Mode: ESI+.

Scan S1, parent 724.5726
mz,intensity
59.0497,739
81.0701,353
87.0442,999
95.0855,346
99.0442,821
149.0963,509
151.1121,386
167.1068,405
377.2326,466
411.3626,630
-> Small ions: 151.1121 C10H15O+, 99.0442 C5H7O2+, 95.0855 C7H11+, 87.0442 C4H7O2+, 81.0701 C6H9+, 59.0497 C3H7O+. No formula scored well. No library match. tR 7.2 min.

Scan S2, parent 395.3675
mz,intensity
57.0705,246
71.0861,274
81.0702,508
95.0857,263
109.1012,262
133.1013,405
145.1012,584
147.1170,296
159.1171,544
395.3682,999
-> Ion C29H47+, likely [M+H-2H2O]+ of C29H50O2; structure open. Class: Steroids and steroid derivatives. (p = 0.86). tR 7.3 min.
Peaks:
- m/z 57.0705 C4H9+
- m/z 71.0861 C5H11+
- m/z 81.0702 C6H9+
- m/z 95.0857 C7H11+
- m/z 109.1012 C8H13+
- m/z 145.1012 C11H13+
- m/z 147.1170 C11H15+
- m/z 159.1171 C12H15+
- m/z 395.3682 precursor

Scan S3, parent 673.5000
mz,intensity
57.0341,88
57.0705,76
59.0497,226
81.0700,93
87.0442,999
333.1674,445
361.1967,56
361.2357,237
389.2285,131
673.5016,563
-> Small ions: 87.0442 C4H7O2+, 81.0700 C6H9+, 59.0497 C3H7O+, 57.0705 C4H9+, 57.0341 C3H5O+. Ranked ion formulas (unconfirmed): C39H70NaO7+ 0.13. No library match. tR 7.3 min.

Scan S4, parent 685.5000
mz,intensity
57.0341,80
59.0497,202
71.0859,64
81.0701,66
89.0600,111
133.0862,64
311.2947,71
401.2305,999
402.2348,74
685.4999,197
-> Small ions: 89.0600 C4H9O2+, 81.0701 C6H9+, 71.0859 C5H11+, 59.0497 C3H7O+, 57.0341 C3H5O+. Ranked ion formulas (unconfirmed): C37H69N2O9+ 0.23. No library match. tR 7.3 min.

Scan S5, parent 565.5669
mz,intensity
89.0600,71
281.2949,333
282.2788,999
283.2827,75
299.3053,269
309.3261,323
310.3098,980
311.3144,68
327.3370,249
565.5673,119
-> [M+H]+ of C36H72N2O2; probably N-[2-(hexadecanoylamino)ethyl]octadecanamide, CCCCCCCCCCCCCCCCCC(=O)NCCNC(=O)CCCCCCCCCCCCCCC or a near isomer. Class: Fatty Acyls. (p = 0.73). tR 7.3 min.
Ranked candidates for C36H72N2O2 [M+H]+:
- N-[2-(hexadecanoylamino)ethyl]octadecanamide, CCCCCCCCCCCCCCCCCC(=O)NCCNC(=O)CCCCCCCCCCCCCCC: 0.73
- not listed: 0.27
Peaks:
- m/z 281.2949 C18H37N2+
- m/z 282.2788 C18H36NO+
- m/z 299.3053 C18H39N2O+
- m/z 309.3261 C20H41N2+
- m/z 310.3098 C20H40NO+
- m/z 327.3370 C20H43N2O+
- m/z 565.5673 precursor

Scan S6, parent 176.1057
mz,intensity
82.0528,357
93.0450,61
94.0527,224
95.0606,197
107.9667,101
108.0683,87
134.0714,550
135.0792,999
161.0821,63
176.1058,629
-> No formula scored well. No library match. tR 7.3 min.

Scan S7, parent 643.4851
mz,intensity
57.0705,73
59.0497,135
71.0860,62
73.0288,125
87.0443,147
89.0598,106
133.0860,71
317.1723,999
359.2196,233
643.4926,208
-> Best ion formula, uncertain: C32H68NO11+. The selected precursor is its M+1 isotope peak. tR 7.4 min.

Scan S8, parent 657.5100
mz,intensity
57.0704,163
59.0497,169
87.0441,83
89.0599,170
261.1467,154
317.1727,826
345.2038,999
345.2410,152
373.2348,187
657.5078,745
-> Small ions: 89.0599 C4H9O2+, 87.0441 C4H7O2+, 59.0497 C3H7O+, 57.0704 C4H9+. Possible markers: 89.0599 (polyethylene glycol unit). No formula scored well. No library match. tR 7.4 min.

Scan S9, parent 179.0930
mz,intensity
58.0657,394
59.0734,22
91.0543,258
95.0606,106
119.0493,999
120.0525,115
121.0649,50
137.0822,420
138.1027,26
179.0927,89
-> Ion formula C8H11N4O+; adduct and structure open. (p = 0.99). tR 7.4 min.
Peaks:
- m/z 58.0657 C3H8N+
- m/z 95.0606 C5H7N2+ loss of C3H4N2O
- m/z 137.0822 C6H9N4+ loss of C2H2O
- m/z 179.0927 precursor

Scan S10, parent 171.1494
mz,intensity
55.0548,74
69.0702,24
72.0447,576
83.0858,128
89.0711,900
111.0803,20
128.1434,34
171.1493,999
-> Ion C9H19N2O+, likely [M+H]+ of C9H18N2O; structure open. (p = 0.90). tR 7.4 min.
Ranked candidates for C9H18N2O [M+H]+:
- 3-Cyclohexyl-1,1-dimethylurea, CN(C)C(=O)NC1CCCCC1: 0.28
- not listed: 0.72
Peaks:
- m/z 55.0548 C4H7+
- m/z 72.0447 C3H6NO+ loss of C6H13N
- m/z 83.0858 C6H11+ loss of C3H8N2O
- m/z 89.0711 C3H9N2O+ loss of C6H10
- m/z 171.1493 precursor

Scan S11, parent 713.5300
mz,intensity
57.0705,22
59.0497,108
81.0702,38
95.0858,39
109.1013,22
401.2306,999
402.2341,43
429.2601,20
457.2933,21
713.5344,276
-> Small ions: 59.0497 C3H7O+. Ranked ion formulas (unconfirmed): C39H73N2O9+ 0.45. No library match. tR 7.5 min.

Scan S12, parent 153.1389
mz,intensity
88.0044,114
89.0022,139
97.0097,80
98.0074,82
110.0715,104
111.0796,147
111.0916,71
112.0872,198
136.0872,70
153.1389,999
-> Ion formula C9H17N2+; adduct and structure open. A better scan would help confirm this. tR 7.5 min.

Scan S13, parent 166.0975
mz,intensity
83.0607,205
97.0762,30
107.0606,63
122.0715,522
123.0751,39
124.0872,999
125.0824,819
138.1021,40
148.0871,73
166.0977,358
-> Ion C8H12N3O+, likely [M+H]+ of C8H11N3O; structure open. (p = 0.88). tR 7.5 min.
Ranked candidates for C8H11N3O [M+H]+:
- N-[(2-methylpyrimidin-4-yl)methyl]acetamide, CC(=O)NCc1ccnc(C)n1: 0.05
- CC(=O)Cc1cnc(C)nc1N (in silico): 0.05
- Cc1ncc(CCC=O)c(N)n1 (in silico): 0.03
- not listed: 0.87
Peaks:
- m/z 83.0607 C4H7N2+ loss of C4H5NO
- m/z 107.0606 C6H7N2+ loss of C2H5NO
- m/z 122.0715 C6H8N3+ loss of C2H4O
- m/z 124.0872 C6H10N3+ loss of C2H2O
- m/z 148.0871 C8H10N3+ loss of H2O
- m/z 166.0977 precursor

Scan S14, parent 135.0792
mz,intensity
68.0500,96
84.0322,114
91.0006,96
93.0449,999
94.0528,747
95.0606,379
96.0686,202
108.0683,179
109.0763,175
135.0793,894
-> Precursor loses HCN to 108.0683. Small ions: 95.0606 C5H7N2+, 93.0449 C5H5N2+, 68.0500 C4H6N+. No formula scored well. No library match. tR 7.6 min.

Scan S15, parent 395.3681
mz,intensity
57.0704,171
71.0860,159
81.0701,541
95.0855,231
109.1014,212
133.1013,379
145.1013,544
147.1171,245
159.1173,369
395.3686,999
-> Ion C29H47+, likely [M+H-2H2O]+ of C29H50O2; structure open. Class: Steroids and steroid derivatives. (p = 0.86). tR 7.6 min.
Peaks:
- m/z 57.0704 C4H9+
- m/z 71.0860 C5H11+
- m/z 81.0701 C6H9+
- m/z 95.0855 C7H11+
- m/z 109.1014 C8H13+
- m/z 145.1013 C11H13+
- m/z 147.1171 C11H15+
- m/z 159.1173 C12H15+
- m/z 395.3686 precursor

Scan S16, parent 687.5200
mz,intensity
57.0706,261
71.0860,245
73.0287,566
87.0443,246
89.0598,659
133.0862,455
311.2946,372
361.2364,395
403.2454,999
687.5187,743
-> Small ions: 89.0598 C4H9O2+, 87.0443 C4H7O2+, 73.0287 C3H5O2+, 71.0860 C5H11+, 57.0706 C4H9+. Possible markers: 89.0598 (polyethylene glycol unit). No formula scored well. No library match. tR 7.6 min.

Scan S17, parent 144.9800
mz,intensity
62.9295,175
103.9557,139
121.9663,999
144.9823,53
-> Likely inorganic or metal-containing ion. A better scan would help confirm this. (p = 0.73). tR 7.7 min.

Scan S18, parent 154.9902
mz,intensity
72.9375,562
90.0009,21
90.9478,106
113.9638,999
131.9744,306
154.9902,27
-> Likely inorganic or metal-containing ion. (p = 0.80). tR 7.7 min.

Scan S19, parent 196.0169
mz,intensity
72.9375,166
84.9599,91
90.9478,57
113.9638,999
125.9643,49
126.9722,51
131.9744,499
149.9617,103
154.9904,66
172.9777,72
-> Likely inorganic or metal-containing ion. (p = 0.80). tR 7.7 min.

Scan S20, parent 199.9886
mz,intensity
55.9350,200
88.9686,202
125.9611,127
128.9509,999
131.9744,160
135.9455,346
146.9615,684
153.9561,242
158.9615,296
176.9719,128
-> Likely inorganic or metal-containing ion. (p = 0.80). tR 7.8 min.

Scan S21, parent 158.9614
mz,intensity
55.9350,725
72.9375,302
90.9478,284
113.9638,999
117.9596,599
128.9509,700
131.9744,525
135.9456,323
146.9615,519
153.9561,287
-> Likely inorganic or metal-containing ion. (p = 0.80). tR 7.8 min.

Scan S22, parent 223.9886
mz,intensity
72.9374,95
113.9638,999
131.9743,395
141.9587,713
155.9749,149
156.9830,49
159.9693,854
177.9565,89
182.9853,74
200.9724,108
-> Likely inorganic or metal-containing ion. (p = 0.80). tR 7.9 min.

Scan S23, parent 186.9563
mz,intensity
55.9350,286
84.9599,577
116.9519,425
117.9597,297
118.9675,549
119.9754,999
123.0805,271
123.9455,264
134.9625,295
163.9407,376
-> Likely inorganic or metal-containing ion. (p = 0.80). tR 7.9 min.

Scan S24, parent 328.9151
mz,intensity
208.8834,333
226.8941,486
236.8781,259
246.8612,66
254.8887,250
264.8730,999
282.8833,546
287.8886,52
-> Likely inorganic or metal-containing ion. (p = 0.80). tR 7.9 min.

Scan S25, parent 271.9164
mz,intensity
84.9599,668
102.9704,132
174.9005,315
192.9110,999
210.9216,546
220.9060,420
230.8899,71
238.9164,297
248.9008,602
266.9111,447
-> Likely inorganic or metal-containing ion. (p = 0.80). tR 7.9 min.

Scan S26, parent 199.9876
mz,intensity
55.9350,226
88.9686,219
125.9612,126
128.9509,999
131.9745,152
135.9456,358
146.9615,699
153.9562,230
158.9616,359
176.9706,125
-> Likely inorganic or metal-containing ion. (p = 0.80). tR 8.0 min.

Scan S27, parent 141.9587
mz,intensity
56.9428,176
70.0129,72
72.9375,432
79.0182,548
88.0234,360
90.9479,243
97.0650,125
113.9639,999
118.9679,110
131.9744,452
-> Likely inorganic or metal-containing ion. (p = 0.80). tR 8.0 min.

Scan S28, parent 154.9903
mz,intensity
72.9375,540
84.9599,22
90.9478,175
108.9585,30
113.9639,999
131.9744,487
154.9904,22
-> Likely inorganic or metal-containing ion. (p = 0.80). tR 8.0 min.

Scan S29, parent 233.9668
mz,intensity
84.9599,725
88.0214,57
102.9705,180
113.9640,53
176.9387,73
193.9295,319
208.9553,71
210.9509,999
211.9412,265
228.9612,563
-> Likely inorganic or metal-containing ion. (p = 0.80). tR 8.0 min.

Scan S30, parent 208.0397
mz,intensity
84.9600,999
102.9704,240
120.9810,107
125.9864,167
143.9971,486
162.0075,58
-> Likely calcium adduct ion: CaC7H10N3O2+. (p = 0.80). tR 8.0 min.

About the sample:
Sample origin: Homo sapiens
MS platform: Q Exactive
Study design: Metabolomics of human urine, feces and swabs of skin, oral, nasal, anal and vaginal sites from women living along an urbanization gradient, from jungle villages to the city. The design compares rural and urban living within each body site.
Run details: method: C18 positive ESI, Q Exactive; extract: ethanol-water (9:1); material: oral cavity; clinical group: healthy
Dataset: Amerindians UrbanizationGradient
Keywords: feces, urine, skin, urban
MassIVE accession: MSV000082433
